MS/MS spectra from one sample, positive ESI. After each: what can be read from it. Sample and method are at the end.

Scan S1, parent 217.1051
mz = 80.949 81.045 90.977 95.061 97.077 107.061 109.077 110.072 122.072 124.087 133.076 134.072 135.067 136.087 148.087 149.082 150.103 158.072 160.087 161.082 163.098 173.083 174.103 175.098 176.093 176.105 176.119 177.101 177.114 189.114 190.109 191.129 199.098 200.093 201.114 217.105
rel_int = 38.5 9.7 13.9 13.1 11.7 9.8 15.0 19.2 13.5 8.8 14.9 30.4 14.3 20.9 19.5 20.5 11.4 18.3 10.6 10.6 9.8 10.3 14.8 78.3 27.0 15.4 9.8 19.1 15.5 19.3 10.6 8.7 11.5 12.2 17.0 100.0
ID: Small ions: 150.103 C8H12N3+, 148.087 C8H10N3+, 136.087 C7H10N3+, 134.072 C7H8N3+, 133.076 C8H9N2+, 124.087 C6H10N3+, 122.072 C6H8N3+, 110.072 C5H8N3+, 109.077 C6H9N2+, 107.061 C6H7N2+, 97.077 C5H9N2+, 95.061 C5H7N2+, 81.045 C4H5N2+. Commonly read as 110.072 (histidine immonium), though other structures fit. Formula: undetermined. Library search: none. RT 560 s.

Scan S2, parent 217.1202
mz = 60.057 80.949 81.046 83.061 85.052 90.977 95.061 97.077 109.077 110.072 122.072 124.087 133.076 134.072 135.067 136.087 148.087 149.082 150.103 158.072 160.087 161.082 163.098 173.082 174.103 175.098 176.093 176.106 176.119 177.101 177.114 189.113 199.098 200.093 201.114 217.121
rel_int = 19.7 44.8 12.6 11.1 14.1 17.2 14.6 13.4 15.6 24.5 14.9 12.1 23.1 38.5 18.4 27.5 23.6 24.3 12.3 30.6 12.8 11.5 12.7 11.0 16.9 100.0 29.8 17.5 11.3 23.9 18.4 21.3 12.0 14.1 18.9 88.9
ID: C10H13N6+; most likely C10H12N6 as [M+H]+. No structure assigned. A better scan would help confirm this. RT 561 s.
Fragment ions: 81.046: C4H5N2+ | 83.061: C4H7N2+ | 95.061: C5H7N2+ | 97.077: C5H9N2+ | 109.077: C6H9N2+ | 110.072: C5H8N3+ | 122.072: C6H8N3+ (loss of C4H5N3) | 124.087: C6H10N3+ (loss of C4H3N3) | 133.076: C8H9N2+ (loss of C2H4N4) | 134.072: C7H8N3+ (loss of C3H5N3) | 135.067: C6H7N4+ (loss of C4H6N2) | 136.087: C7H10N3+ (loss of C3H3N3) | 148.087: C8H10N3+ (loss of C2H3N3) | 149.082: C7H9N4+ (loss of C3H4N2) | 150.103: C8H12N3+ (loss of C2HN3) | 158.072: C9H8N3+ (loss of CH5N3) | 160.087: C9H10N3+ (loss of CH3N3) | 161.082: C8H9N4+ (loss of C2H4N2) | 163.098: C8H11N4+ (loss of C2H2N2) | 173.082: C9H9N4+ (loss of CH4N2) | 175.098: C9H11N4+ (loss of CH2N2) | 176.093: C8H10N5+ (loss of C2H3N) | 176.106: C9H12N4+• | 177.101: C8H11N5+• | 200.093: C10H10N5+ (loss of NH3) | 217.121: C10H13N6+ precursor

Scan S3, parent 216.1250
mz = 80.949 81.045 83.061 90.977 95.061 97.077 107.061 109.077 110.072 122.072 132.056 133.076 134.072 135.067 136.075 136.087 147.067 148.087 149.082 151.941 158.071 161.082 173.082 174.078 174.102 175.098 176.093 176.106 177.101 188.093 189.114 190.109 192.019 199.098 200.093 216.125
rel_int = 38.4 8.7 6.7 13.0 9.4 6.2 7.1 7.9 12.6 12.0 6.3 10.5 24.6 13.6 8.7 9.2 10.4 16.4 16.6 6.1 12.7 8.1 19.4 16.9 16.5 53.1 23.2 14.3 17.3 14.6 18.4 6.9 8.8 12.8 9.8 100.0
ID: Best ion formula, uncertain: C11H14N5+. The call may need more than this one scan. RT 561 s.
Fragment ions: 81.045: C4H5N2+ | 83.061: C4H7N2+ | 95.061: C5H7N2+ | 97.077: C5H9N2+ | 107.061: C6H7N2+ | 109.077: C6H9N2+ | 110.072: C5H8N3+ | 122.072: C6H8N3+ (loss of C5H6N2) | 132.056: C7H6N3+ (loss of C4H8N2) | 133.076: C8H9N2+ (loss of C3H5N3) | 134.072: C7H8N3+ (loss of C4H6N2) | 135.067: C6H7N4+ (loss of C5H7N) | 136.075: C6H8N4+• | 136.087: C7H10N3+ (loss of C4H4N2) | 147.067: C7H7N4+ (loss of C4H7N) | 148.087: C8H10N3+ (loss of C3H4N2) | 149.082: C7H9N4+ (loss of C4H5N) | 158.071: C9H8N3+ (loss of C2H6N2) | 161.082: C8H9N4+ (loss of C3H5N) | 173.082: C9H9N4+ (loss of C2H5N) | 174.078: C8H8N5+ (loss of C3H6) | 175.098: C9H11N4+ (loss of C2H3N) | 176.093: C8H10N5+ (loss of C3H4) | 176.106: C9H12N4+• | 188.093: C9H10N5+ (loss of C2H4) | 189.114: C10H13N4+ (loss of HCN) | 190.109: C9H12N5+ (loss of C2H2) | 199.098: C11H11N4+ (loss of NH3) | 216.125: C11H14N5+ precursor

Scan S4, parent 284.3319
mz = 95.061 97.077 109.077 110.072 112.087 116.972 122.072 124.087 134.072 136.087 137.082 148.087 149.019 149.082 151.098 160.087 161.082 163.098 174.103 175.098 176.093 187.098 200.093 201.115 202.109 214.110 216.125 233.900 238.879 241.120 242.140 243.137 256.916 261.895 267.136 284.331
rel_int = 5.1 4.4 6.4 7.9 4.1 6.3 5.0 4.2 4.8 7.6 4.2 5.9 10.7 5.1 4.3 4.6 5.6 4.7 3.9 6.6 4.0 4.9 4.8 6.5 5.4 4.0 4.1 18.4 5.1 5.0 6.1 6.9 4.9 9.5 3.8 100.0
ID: Reads as inorganic or metal-containing ion. A better scan would help confirm this. RT 562 s.

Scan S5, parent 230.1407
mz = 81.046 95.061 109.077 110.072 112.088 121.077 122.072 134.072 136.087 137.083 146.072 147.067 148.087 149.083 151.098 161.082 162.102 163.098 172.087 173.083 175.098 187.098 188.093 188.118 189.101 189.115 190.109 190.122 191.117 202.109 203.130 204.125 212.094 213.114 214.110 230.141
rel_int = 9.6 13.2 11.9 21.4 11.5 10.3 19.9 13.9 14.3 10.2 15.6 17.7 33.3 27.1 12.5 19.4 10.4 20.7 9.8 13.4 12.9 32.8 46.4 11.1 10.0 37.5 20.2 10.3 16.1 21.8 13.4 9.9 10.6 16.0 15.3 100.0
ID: Best ion formula, uncertain: C12H16N5+. A better scan would help confirm this. RT 564 s.
Fragment ions: 81.046: C4H5N2+ | 95.061: C5H7N2+ | 109.077: C6H9N2+ | 110.072: C5H8N3+ | 112.088: C5H10N3+ | 121.077: C7H9N2+ | 122.072: C6H8N3+ | 134.072: C7H8N3+ (loss of C5H8N2) | 136.087: C7H10N3+ (loss of C5H6N2) | 137.083: C6H9N4+ (loss of C6H7N) | 146.072: C8H8N3+ (loss of C4H8N2) | 147.067: C7H7N4+ (loss of C5H9N) | 148.087: C8H10N3+ (loss of C4H6N2) | 149.083: C7H9N4+ (loss of C5H7N) | 151.098: C7H11N4+ (loss of C5H5N) | 161.082: C8H9N4+ (loss of C4H7N) | 162.102: C9H12N3+ (loss of C3H4N2) | 163.098: C8H11N4+ (loss of C4H5N) | 172.087: C10H10N3+ (loss of C2H6N2) | 173.083: C9H9N4+ (loss of C3H7N) | 175.098: C9H11N4+ (loss of C3H5N) | 187.098: C10H11N4+ (loss of C2H5N) | 188.093: C9H10N5+ (loss of C3H6) | 188.118: C11H14N3+ (loss of CH2N2) | 189.115: C10H13N4+ (loss of C2H3N) | 190.109: C9H12N5+ (loss of C3H4) | 190.122: C10H14N4+• | 191.117: C9H13N5+• | 202.109: C10H12N5+ (loss of C2H4) | 203.130: C11H15N4+ (loss of HCN) | 204.125: C10H14N5+ (loss of C2H2) | 213.114: C12H13N4+ (loss of NH3) | 214.110: C11H12N5+ (loss of CH4) | 230.141: C12H16N5+ precursor

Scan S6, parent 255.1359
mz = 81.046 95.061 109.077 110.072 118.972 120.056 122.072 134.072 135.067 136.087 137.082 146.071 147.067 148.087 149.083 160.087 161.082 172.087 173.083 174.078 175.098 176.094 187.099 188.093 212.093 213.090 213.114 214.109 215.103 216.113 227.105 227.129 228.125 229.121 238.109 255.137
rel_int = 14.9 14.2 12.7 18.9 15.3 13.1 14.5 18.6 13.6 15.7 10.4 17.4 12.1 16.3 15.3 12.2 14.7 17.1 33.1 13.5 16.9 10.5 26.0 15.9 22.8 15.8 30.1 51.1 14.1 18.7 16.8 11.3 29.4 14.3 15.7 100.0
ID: Mass differences fit NH3 to 238.109, HCN to 228.125, C2H4 to 227.105, C3H6 to 213.090. Ranked ion formulas (unconfirmed): C13H15N6+ (91% of fragment height). The first would be C13H14N6 as [M+H]+. Assuming C13H15N6+: peaks explained: 238.109 C13H12N5+, 229.121 C11H13N6+, 228.125 C12H14N5+, 227.105 C11H11N6+, 214.109 C11H12N5+, 213.114 C12H13N4+, 213.090 C10H9N6+, 212.093 C11H10N5+, 187.099 C10H11N4+, 176.094 C8H10N5+, 175.098 C9H11N4+, 174.078 C8H8N5+, 173.083 C9H9N4+, 172.087 C10H10N3+, 161.082 C8H9N4+, 160.087 C9H10N3+, 149.083 C7H9N4+, 148.087 C8H10N3+, 147.067 C7H7N4+, 146.071 C8H8N3+, 137.082 C6H9N4+, 136.087 C7H10N3+, 135.067 C6H7N4+, 134.072 C7H8N3+, 122.072 C6H8N3+, 120.056 C6H6N3+, 110.072 C5H8N3+, 109.077 C6H9N2+, 95.061 C5H7N2+, 81.046 C4H5N2+. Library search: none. RT 564 s.

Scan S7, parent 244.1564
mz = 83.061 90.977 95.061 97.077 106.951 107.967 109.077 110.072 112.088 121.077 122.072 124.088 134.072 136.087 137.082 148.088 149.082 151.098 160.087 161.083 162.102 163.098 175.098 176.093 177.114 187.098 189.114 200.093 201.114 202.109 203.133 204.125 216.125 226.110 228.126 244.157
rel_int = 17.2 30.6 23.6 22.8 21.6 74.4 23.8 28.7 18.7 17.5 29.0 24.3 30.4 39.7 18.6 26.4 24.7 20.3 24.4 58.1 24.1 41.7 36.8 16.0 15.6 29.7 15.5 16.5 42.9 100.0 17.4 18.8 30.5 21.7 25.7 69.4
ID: Mass differences fit C2H4 to 216.125, C3H6 to 202.109. Small ions: 161.083 C8H9N4+, 148.088 C8H10N3+, 136.087 C7H10N3+, 134.072 C7H8N3+, 124.088 C6H10N3+, 122.072 C6H8N3+, 121.077 C7H9N2+, 112.088 C5H10N3+, 110.072 C5H8N3+, 109.077 C6H9N2+, 97.077 C5H9N2+, 95.061 C5H7N2+, 83.061 C4H7N2+. Commonly read as 110.072 (histidine immonium), though other structures fit. Formula: undetermined. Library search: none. RT 571 s.

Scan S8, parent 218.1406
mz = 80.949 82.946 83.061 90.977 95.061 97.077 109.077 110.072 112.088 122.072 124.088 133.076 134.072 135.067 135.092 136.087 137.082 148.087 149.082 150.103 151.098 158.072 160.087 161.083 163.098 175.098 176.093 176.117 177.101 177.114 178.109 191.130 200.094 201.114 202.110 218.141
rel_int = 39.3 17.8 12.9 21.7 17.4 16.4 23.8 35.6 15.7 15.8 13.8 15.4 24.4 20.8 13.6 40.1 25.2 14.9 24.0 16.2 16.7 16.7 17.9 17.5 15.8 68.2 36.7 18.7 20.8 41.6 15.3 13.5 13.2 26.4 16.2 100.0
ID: Best ion formula, uncertain: C11H16N5+. RT 573 s.
Fragment ions: 83.061: C4H7N2+ | 95.061: C5H7N2+ | 97.077: C5H9N2+ | 109.077: C6H9N2+ | 110.072: C5H8N3+ | 112.088: C5H10N3+ | 122.072: C6H8N3+ (loss of C5H8N2) | 124.088: C6H10N3+ (loss of C5H6N2) | 133.076: C8H9N2+ (loss of C3H7N3) | 134.072: C7H8N3+ (loss of C4H8N2) | 135.067: C6H7N4+ (loss of C5H9N) | 135.092: C8H11N2+ (loss of C3H5N3) | 136.087: C7H10N3+ (loss of C4H6N2) | 137.082: C6H9N4+ (loss of C5H7N) | 148.087: C8H10N3+ (loss of C3H6N2) | 149.082: C7H9N4+ (loss of C4H7N) | 150.103: C8H12N3+ (loss of C3H4N2) | 151.098: C7H11N4+ (loss of C4H5N) | 158.072: C9H8N3+ (loss of C2H8N2) | 160.087: C9H10N3+ (loss of C2H6N2) | 161.083: C8H9N4+ (loss of C3H7N) | 163.098: C8H11N4+ (loss of C3H5N) | 175.098: C9H11N4+ (loss of C2H5N) | 178.109: C8H12N5+ (loss of C3H4) | 191.130: C10H15N4+ (loss of HCN) | 201.114: C11H13N4+ (loss of NH3) | 202.110: C10H12N5+ (loss of CH4) | 218.141: C11H16N5+ precursor

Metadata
Species: Mus musculus
Mass spectrometer: Q Exactive Plus
Study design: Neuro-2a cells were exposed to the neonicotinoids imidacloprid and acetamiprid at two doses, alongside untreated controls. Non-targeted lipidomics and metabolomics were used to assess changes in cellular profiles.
Run details: treatment: acetamiprid; strain: Neuro-2a; material: cells
Data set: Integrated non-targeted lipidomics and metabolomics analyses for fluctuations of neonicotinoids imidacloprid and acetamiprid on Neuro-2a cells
